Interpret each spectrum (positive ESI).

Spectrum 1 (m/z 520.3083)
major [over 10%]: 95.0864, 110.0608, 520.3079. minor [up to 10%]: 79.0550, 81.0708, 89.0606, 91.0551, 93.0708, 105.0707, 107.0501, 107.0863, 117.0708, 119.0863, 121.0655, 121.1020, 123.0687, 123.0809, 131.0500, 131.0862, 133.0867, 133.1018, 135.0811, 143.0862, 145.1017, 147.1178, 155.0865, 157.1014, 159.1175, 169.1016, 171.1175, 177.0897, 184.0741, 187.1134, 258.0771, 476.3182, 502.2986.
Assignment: Neutral losses: H2O to 502.2986, CO2 to 476.3182. Tentative formulas, best first: C32H42NO5+ 0.90. Under C32H42NO5+: fragments: 502.2986 C32H40NO4+, 476.3182 C31H42NO3+, 258.0771 C14H12NO4+, 187.1134 C13H15O+, 171.1175 C13H15+, 169.1016 C13H13+, 159.1175 C12H15+, 157.1014 C12H13+, 155.0865 C12H11+, 147.1178 C11H15+, 145.1017 C11H13+, 143.0862 C11H11+, 135.0811 C9H11O+, 133.1018 C10H13+, 131.0862 C10H11+, 131.0500 C9H7O+, 123.0809 C8H11O+, 121.1020 C9H13+, 121.0655 C8H9O+, 119.0863 C9H11+, 117.0708 C9H9+, 110.0608 C6H8NO+, 107.0863 C8H11+, 107.0501 C7H7O+, 105.0707 C8H9+, 95.0864 C7H11+, 93.0708 C7H9+, 91.0551 C7H7+, 81.0708 C6H9+, 79.0550 C6H7+. It comes off at 5.6 min.

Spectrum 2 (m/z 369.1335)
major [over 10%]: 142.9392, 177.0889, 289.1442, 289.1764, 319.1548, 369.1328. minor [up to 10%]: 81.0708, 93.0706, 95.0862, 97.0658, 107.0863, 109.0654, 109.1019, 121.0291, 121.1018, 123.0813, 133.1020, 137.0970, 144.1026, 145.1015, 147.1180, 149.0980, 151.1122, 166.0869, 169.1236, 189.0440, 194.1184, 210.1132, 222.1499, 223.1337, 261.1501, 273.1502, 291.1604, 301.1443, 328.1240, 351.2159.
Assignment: Neutral losses: SO3 to 289.1764. By mass alone: 145.1015 C11H13+, 144.1026 C7H14NO2+, 137.0970 C9H13O+, 133.1020 C10H13+, 123.0813 C8H11O+, 121.1018 C9H13+, 109.1019 C8H13+, 109.0654 C7H9O+, 107.0863 C8H11+, 95.0862 C7H11+, 93.0706 C7H9+, 81.0708 C6H9+. It comes off at 5.7 min.

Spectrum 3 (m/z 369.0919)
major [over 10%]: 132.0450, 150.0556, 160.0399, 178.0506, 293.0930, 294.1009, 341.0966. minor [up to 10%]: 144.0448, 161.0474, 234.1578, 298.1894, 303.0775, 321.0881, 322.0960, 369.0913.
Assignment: Likely formula C19H16N2O4S ([M+H]+, ion C19H17N2O4S+). Class: Indoles and derivatives. Estimated probability 0.85. It comes off at 5.8 min.
Structure candidates for C19H16N2O4S [M+H]+, most likely first: Spirobrocazine B, CSC12Cc3cccc(O)c3N1C(=O)C1(Cc3ccccc3O1)NC2=O (25%); none of these (75%)
Annotated peaks: m/z 369.0913 precursor; m/z 341.0966 C18H17N2O3S+ loss of CO; m/z 321.0881 C18H13N2O4+ loss of CH4S; m/z 303.0775 C18H11N2O3+ loss of CH6OS; m/z 294.1009 C17H14N2O3+•; m/z 293.0930 C17H13N2O3+ loss of C2H4OS; m/z 178.0506 C9H8NO3+; m/z 160.0399 C9H6NO2+; m/z 150.0556 C8H8NO2+; m/z 144.0448 C9H6NO+; m/z 132.0450 C8H6NO+

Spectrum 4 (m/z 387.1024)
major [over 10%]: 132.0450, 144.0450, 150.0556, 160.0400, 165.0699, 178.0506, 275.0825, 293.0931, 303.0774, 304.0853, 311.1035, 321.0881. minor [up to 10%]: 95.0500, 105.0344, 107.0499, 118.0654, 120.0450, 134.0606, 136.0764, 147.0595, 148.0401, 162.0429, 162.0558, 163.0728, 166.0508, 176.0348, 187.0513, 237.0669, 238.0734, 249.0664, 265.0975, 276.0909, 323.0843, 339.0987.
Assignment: Likely formula C19H18N2O5S ([M+H]+, ion C19H19N2O5S+). Estimated probability 0.84. It comes off at 5.8 min.
Annotated peaks: m/z 339.0987 C18H15N2O5+ loss of CH4S; m/z 321.0881 C18H13N2O4+ loss of CH6OS; m/z 311.1035 C17H15N2O4+ loss of C2H4OS; m/z 304.0853 C18H12N2O3+•; m/z 303.0774 C18H11N2O3+ loss of CH8O2S; m/z 293.0931 C17H13N2O3+ loss of C2H6O2S; m/z 275.0825 C17H11N2O2+; m/z 237.0669 C14H9N2O2+; m/z 178.0506 C9H8NO3+; m/z 176.0348 C9H6NO3+; m/z 162.0558 C9H8NO2+; m/z 160.0400 C9H6NO2+; m/z 150.0556 C8H8NO2+; m/z 148.0401 C8H6NO2+; m/z 147.0595 C5H11N2OS+; m/z 144.0450 C9H6NO+; m/z 134.0606 C8H8NO+; m/z 132.0450 C8H6NO+; m/z 120.0450 C7H6NO+; m/z 107.0499 C7H7O+; m/z 95.0500 C6H7O+

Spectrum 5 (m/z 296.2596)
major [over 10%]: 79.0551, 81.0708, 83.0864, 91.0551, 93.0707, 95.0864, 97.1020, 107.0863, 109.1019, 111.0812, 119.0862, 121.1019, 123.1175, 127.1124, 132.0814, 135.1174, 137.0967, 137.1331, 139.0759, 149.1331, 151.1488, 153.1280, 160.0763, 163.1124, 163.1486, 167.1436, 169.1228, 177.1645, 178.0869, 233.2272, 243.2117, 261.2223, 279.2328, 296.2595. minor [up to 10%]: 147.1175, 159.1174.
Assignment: Ion formula C18H34NO2+; adduct and structure open. Estimated probability 1.00. It comes off at 5.8 min.
Annotated peaks: m/z 296.2595 precursor; m/z 279.2328 C18H31O2+ loss of NH3; m/z 261.2223 C18H29O+ loss of H2O + NH3; m/z 243.2117 C18H27+ loss of 2 H2O + NH3; m/z 233.2272 C17H29+ loss of CH5NO2; m/z 177.1645 C13H21+; m/z 169.1228 C10H17O2+; m/z 167.1436 C11H19O+; m/z 163.1486 C12H19+; m/z 159.1174 C12H15+; m/z 153.1280 C10H17O+; m/z 151.1488 C11H19+; m/z 149.1331 C11H17+; m/z 147.1175 C11H15+; m/z 139.0759 C8H11O2+; m/z 137.1331 C10H17+; m/z 137.0967 C9H13O+; m/z 135.1174 C10H15+; m/z 127.1124 C8H15O+; m/z 123.1175 C9H15+; m/z 121.1019 C9H13+; m/z 119.0862 C9H11+; m/z 111.0812 C7H11O+; m/z 109.1019 C8H13+; m/z 107.0863 C8H11+; m/z 97.1020 C7H13+; m/z 95.0864 C7H11+; m/z 93.0707 C7H9+; m/z 91.0551 C7H7+; m/z 83.0864 C6H11+; m/z 81.0708 C6H9+; m/z 79.0551 C6H7+

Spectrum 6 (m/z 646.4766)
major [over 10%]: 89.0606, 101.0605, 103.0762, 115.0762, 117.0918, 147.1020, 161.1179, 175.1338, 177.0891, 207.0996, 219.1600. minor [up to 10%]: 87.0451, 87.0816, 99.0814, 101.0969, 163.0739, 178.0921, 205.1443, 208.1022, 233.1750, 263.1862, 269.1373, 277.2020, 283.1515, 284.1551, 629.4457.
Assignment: Likely formula C31H64O12 ([M+NH4]+, ion C31H68NO12+). Estimated probability 0.82. It comes off at 5.8 min.
Annotated peaks: m/z 277.2020 C14H29O5+; m/z 219.1600 C11H23O4+; m/z 205.1443 C10H21O4+; m/z 175.1338 C9H19O3+; m/z 161.1179 C8H17O3+; m/z 147.1020 C7H15O3+; m/z 117.0918 C6H13O2+; m/z 115.0762 C6H11O2+; m/z 103.0762 C5H11O2+; m/z 101.0969 C6H13O+; m/z 101.0605 C5H9O2+; m/z 99.0814 C6H11O+; m/z 89.0606 C4H9O2+; m/z 87.0451 C4H7O2+

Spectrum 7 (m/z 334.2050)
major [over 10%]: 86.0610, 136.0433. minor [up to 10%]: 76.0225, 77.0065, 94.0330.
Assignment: By mass alone: 86.0610 C4H8NO+. Tentative formulas, best first: C16H32NO4S+ 0.49. It comes off at 5.8 min.

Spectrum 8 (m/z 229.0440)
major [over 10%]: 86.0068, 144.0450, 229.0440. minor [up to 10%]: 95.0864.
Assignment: Likely Indothiazinone, O=C(c1nccs1)c1c[nH]c2ccccc12 (C12H8N2OS, [M+H]+). Class: Indoles and derivatives. Estimated probability 0.80. It comes off at 5.8 min.
Structure candidates for C12H8N2OS [M+H]+, most likely first: Indothiazinone, O=C(c1nccs1)c1c[nH]c2ccccc12 (80%); none of these (20%)
Annotated peaks: m/z 229.0440 precursor; m/z 144.0450 C9H6NO+ (*C(=O)c1c[nH]c2ccccc12); m/z 86.0068 C3H4NS+

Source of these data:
Organism or sample type: Epicoccum nigrum
MS platform: Q Exactive
Preparation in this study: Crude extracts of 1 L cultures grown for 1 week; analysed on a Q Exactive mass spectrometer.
Time: 1 week
Material: crude extract of culture
Setting: dark
Strain: cf0051
Title: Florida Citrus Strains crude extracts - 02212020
